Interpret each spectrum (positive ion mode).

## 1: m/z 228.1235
82.036[7]
105.033[21] C7H5O+ benzoyl
106.034[6]
131.935[7]
147.931[7]
149.060[100] C9H9O2+ (loss of C2H9NO2)
150.067[9]
167.156[7]
168.072[6]
209.961[6]
211.097[46] C11H15O4+ (loss of NH3)
211.127[14]
212.098[10]
228.120[6] precursor
Annotation: [M+NH4]+ of C11H14O4, probably 2-(2-Hydroxyethoxy)ethyl benzoate, O=C(OCCOCCO)c1ccccc1. Class: Benzene and substituted derivatives. A better scan would help confirm this. It comes off at 205 s.
Chance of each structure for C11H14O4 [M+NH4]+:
2-(2-Hydroxyethoxy)ethyl benzoate, O=C(OCCOCCO)c1ccccc1 (78%)
other (22%)

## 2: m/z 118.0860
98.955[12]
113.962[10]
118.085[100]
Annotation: Best ion formula, uncertain: C5H12NO2+. A better scan would help confirm this. It comes off at 197 s.

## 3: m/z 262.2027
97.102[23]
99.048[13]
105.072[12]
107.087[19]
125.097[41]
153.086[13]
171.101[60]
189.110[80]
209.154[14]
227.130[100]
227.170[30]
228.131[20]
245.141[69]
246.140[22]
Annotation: Best ion formula, uncertain: C13H28NO4+. A better scan would help confirm this. Much of the strong signal is not assigned to this ion. It comes off at 186 s.

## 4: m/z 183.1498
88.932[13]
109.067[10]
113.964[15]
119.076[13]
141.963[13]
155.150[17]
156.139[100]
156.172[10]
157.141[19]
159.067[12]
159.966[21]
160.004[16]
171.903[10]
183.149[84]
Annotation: Composition C10H19N2O+; not identified further. A better scan would help confirm this. It comes off at 205 s.

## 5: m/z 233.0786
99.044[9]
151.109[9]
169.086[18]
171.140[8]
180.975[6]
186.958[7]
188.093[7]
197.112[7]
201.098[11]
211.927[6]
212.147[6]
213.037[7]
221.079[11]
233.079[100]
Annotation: Best ion formula, uncertain: C11H14NaO4+. Another ion of the same compound would help confirm this. It comes off at 206 s.

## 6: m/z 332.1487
117.069[45] C9H9+
122.062[35]
123.078[41]
149.061[100] C9H9O2+
151.077[34]
177.126[55] C12H17O+
198.031[56]
201.129[51] C14H17O+
263.009[42]
281.153[53]
286.084[39]
297.216[40]
303.123[41] C17H19O5+ (loss of CH3N)
313.159[38]
Annotation: Best ion formula, uncertain: C18H22NO5+. It comes off at 216 s.

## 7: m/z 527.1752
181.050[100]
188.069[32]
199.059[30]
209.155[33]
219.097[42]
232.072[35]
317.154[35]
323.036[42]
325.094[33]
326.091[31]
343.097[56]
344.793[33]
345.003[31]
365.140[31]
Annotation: Composition C24H31O13+; not identified further. A better scan would help confirm this. Much of the strong signal is not assigned to this ion. It comes off at 204 s.

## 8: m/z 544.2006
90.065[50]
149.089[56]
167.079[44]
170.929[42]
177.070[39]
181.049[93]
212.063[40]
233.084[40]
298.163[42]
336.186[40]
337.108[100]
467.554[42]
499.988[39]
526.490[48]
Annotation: Best ion formula, uncertain: C24H34NO13+. A better scan would help confirm this. Much of the strong signal is not assigned to this ion. It comes off at 204 s.

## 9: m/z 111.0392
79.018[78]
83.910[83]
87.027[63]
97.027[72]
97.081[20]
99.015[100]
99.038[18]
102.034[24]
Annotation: No confident match or formula. It comes off at 216 s.

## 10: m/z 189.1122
83.083[8]
97.101[5] C7H13+ (loss of C2H4O4)
97.118[5]
101.096[5] C6H13O+ (loss of C3H4O3)
107.085[8] C8H11+ (loss of CH6O4)
125.095[26] C8H13O+ (loss of CH2O2 + H2O)
126.096[5]
126.112[5]
143.108[8]
153.091[6] C9H13O2+ (loss of 2 H2O)
167.055[5]
171.101[29] C9H15O3+ (loss of H2O)
172.104[8]
189.112[100] precursor
Annotation: [M+H]+ of C9H16O4; best candidate, uncertain: Azelaic acid, O=C(O)CCCCCCCC(=O)O. Class: Fatty Acyls. It comes off at 192 s.
Chance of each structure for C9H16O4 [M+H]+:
Azelaic acid, O=C(O)CCCCCCCC(=O)O (65%)
other (35%)

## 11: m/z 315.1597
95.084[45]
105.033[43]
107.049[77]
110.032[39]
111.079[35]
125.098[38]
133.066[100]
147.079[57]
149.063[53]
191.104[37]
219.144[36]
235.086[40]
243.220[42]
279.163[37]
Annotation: Composition C19H23O4+; not identified further. Possibly formed in the source. Much of the strong signal is not assigned to this ion. It comes off at 201 s.

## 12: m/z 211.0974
96.973[2]
105.033[42] C7H5O+ benzoyl
113.007[2]
149.060[100] C9H9O2+ (loss of C2H6O2)
150.062[11]
151.135[2]
152.014[2]
152.092[2]
166.057[2]
175.092[2]
186.934[2]
187.078[2]
195.121[2]
211.099[4] precursor
Annotation: [M+H]+ of C11H14O4, probably 2-(2-Hydroxyethoxy)ethyl benzoate, O=C(OCCOCCO)c1ccccc1. Class: Benzene and substituted derivatives. A better scan would help confirm this. It comes off at 205 s.
Chance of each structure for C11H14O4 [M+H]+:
2-(2-Hydroxyethoxy)ethyl benzoate, O=C(OCCOCCO)c1ccccc1 (77%)
other (23%)

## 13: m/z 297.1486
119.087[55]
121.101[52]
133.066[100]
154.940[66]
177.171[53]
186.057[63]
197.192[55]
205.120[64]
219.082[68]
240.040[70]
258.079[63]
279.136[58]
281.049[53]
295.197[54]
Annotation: Best ion formula, uncertain: C19H21O3+. Possibly formed in the source. Much of the strong signal is not assigned to this ion. It comes off at 199 s.

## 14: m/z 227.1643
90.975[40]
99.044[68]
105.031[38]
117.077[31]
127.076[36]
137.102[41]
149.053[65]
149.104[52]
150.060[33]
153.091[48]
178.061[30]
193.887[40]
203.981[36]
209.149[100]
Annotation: Best ion formula, uncertain: C13H23O3+. Much of the strong signal is not assigned to this ion. It comes off at 216 s.

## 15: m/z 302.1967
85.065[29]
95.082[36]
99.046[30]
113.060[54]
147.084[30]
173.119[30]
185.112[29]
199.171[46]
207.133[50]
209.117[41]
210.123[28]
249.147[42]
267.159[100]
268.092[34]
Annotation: Best ion formula, uncertain: C15H28NO5+. It comes off at 195 s.

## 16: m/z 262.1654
123.114[12]
163.109[13]
175.118[11]
191.110[12]
192.109[11]
199.095[11] C10H15O4+ (loss of C2H9NO)
209.119[13] C12H17O3+ (loss of 2 H2O + NH3)
210.119[11]
215.934[12]
217.101[12]
227.128[100] C12H19O4+ (loss of H2O + NH3)
227.168[26]
239.114[18]
245.140[20] C12H21O5+ (loss of NH3)
Annotation: Best ion formula, uncertain: C12H24NO5+. A better scan would help confirm this. It comes off at 207 s.

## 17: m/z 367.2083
121.062[23]
153.031[44] C6H5N2O3+
189.087[20]
207.099[27] C8H11N6O+
213.144[24] C8H17N6O+
223.138[25] C7H19N4O4+
251.120[37]
252.132[20]
307.148[19]
333.213[22]
349.197[23] C16H25N6O3+ (loss of H2O)
349.263[27]
365.193[31]
367.212[100] precursor
Annotation: C16H27N6O4+; most likely C16H26N6O4 as [M+H]+. No structure assigned. A better scan would help confirm this. It comes off at 207 s.
Chance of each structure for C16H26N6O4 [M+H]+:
CC1CN(c2nc(N)c([N+](=O)[O-])c(N3CC(C)OC(C)C3)n2)CC(C)O1 (24%)
other (76%)

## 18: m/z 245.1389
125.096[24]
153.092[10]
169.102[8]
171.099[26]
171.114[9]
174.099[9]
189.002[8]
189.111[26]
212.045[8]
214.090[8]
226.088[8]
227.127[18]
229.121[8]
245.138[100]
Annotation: Best ion formula, uncertain: C12H21O5+. It comes off at 186 s.

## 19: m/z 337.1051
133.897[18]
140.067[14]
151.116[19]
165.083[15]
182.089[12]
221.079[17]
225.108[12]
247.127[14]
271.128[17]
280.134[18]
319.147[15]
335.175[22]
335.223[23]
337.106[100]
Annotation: Best ion formula, uncertain: C18H18NaO5+. Another ion of the same compound would help confirm this. Much of the strong signal is not assigned to this ion. It comes off at 210 s.

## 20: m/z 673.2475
163.084[26]
181.048[100]
182.051[37]
199.056[24] C7H12NaO5+
231.044[27]
277.071[24] C14H13O6+
309.077[25]
343.100[73]
390.418[31]
424.036[26]
445.943[24]
497.139[23] C24H26NaO10+
619.388[27]
625.056[24]
Annotation: Best ion formula, uncertain: C32H42NaO14+. A better scan would help confirm this. It comes off at 216 s.

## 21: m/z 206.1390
89.877[14]
93.071[12] C7H9+
97.097[20]
107.087[10]
125.097[20] C8H13O+ (loss of CH7NO3)
149.065[11]
161.100[11]
171.102[39] C9H15O3+ (loss of H2O + NH3)
172.111[16]
189.112[100] C9H17O4+ (loss of NH3)
190.119[10]
191.151[12]
192.037[9]
206.137[13] precursor
Annotation: [M+NH4]+ of C9H16O4, probably Azelaic acid, O=C(O)CCCCCCCC(=O)O. Class: Fatty Acyls. A better scan would help confirm this. It comes off at 193 s.
Chance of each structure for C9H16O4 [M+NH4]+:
Azelaic acid, O=C(O)CCCCCCCC(=O)O (80%)
other (20%)

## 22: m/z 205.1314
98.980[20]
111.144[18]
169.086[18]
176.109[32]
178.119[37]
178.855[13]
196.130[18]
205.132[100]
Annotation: Best ion formula, uncertain: C10H18N2NaO+. A better scan would help confirm this. It comes off at 204 s.

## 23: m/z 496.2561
107.049[100] C7H7O+
123.037[23]
145.086[22] C7H13O3+
147.080[56] C10H11O+
153.055[20] C8H9O3+
161.093[43]
167.076[21]
173.099[24]
281.154[70]
282.158[28]
283.153[20] C15H23O5+
299.163[92] C19H23O3+
317.175[64] C19H25O4+
437.212[20]
Annotation: C25H38NO9+; most likely C25H34O9 as [M+NH4]+. No structure assigned. A better scan would help confirm this. It comes off at 195 s.
Chance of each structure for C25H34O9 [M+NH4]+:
OCC1OC(OC(CCc2ccc(O)cc2)CC(O)CCc2ccc(O)cc2)C(O)C(O)C1O (16%)
OCC1OC(OC(CCc2ccc(O)cc2)C(O)CCCc2ccc(O)cc2)C(O)C(O)C1O (14%)
OCC1OC(OC(CCCCc2ccc(O)c(O)c2)CCc2ccc(O)cc2)C(O)C(O)C1O (14%)
other (56%)

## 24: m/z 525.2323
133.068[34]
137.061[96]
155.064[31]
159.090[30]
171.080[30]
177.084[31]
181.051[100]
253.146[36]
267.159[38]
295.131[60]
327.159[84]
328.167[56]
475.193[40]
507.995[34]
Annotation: Best ion formula, uncertain: C26H37O11+. A better scan would help confirm this. It comes off at 184 s.

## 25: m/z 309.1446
99.048[9]
99.085[13]
121.042[9]
123.120[9]
141.093[9]
202.111[7]
215.058[10]
239.046[8]
262.931[8]
273.122[26] C15H17N2O3+ (loss of 2 H2O)
291.132[100] C15H19N2O4+ (loss of H2O)
292.140[13]
307.154[12]
309.145[96] precursor
Annotation: C15H21N2O5+; most likely C15H20N2O5 as [M+H]+. No structure assigned. A better scan would help confirm this. It comes off at 200 s.

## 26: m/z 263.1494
97.098[15]
107.082[12]
117.067[15]
125.096[53] C8H13O+
136.140[17]
171.104[23]
189.110[35] C9H17O4+ (loss of C3H6O2)
191.093[16]
210.156[15]
227.127[80] C12H19O4+ (loss of 2 H2O)
228.128[15]
237.080[16]
245.138[100] C12H21O5+ (loss of H2O)
246.141[32]
Annotation: Likely the lipid MG 9:1;O2 (C12H22O6, [M+H]+). A better scan would help confirm this. It comes off at 186 s.

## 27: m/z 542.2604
163.079[44]
177.092[46] C11H13O2+
190.094[46]
191.063[50]
221.129[57]
245.146[100]
249.055[48] C16H9O3+
279.157[40] C16H23O4+
285.131[76] C14H21O6+
295.143[50]
345.176[65] C13H29O10+
528.056[42]
539.249[39]
540.268[39]
Annotation: Composition C26H40NO11+; not identified further. A better scan would help confirm this. It comes off at 185 s.

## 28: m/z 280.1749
93.067[7]
97.100[25]
101.098[8]
107.089[7]
125.096[16] C8H13O+
171.104[26]
189.112[19] C9H17O4+ (loss of C3H9NO2)
190.114[11]
227.128[100] C12H19O4+ (loss of 2 H2O + NH3)
228.129[26]
244.888[7]
245.139[88] C12H21O5+ (loss of H2O + NH3)
246.146[22]
263.148[22] C12H23O6+ (loss of NH3)
Annotation: A weak lead: MG 9:1;O2, C12H22O6, [M+NH4]+. It comes off at 186 s.

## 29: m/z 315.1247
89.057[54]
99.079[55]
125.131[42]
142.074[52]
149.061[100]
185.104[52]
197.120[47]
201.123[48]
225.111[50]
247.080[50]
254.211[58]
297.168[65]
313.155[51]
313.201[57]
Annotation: Best ion formula, uncertain: C18H19O5+. A better scan would help confirm this. Much of the strong signal is not assigned to this ion. It comes off at 207 s.

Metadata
Organism or sample type: Homo sapiens
Mass spectrometer: maXis
Method: C18 positive ESI, maXis Q-TOF
Material: skin swab, Foot
Clinical group: healthy
Treatment: personal products before study
Time: week 0.5
Dataset: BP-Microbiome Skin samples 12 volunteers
